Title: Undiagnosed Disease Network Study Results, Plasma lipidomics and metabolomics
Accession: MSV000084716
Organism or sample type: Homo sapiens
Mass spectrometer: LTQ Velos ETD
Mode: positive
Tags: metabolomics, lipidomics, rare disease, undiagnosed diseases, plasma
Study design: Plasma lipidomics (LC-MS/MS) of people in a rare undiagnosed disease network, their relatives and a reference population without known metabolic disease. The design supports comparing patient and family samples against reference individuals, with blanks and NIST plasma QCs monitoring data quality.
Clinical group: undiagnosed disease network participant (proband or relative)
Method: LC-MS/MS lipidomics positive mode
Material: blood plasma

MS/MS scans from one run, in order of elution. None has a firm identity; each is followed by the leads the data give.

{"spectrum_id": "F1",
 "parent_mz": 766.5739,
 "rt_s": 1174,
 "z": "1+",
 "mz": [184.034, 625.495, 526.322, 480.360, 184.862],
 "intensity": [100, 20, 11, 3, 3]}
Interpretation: Best ion formula, uncertain: C44H81NO7P+. A better scan would help confirm this. Much of the strong signal is not assigned to this ion.

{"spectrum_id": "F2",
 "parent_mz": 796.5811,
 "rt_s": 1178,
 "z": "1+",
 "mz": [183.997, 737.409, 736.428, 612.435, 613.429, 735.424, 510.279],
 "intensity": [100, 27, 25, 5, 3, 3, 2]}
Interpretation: Best ion formula, uncertain: C45H83NO8P+. A better scan would help confirm this. Much of the strong signal is not assigned to this ion.

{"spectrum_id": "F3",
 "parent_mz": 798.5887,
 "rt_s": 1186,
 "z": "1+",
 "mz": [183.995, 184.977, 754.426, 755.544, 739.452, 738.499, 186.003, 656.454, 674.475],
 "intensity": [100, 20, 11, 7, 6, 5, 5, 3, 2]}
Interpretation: Best ion formula, uncertain: C45H83NO8P+.
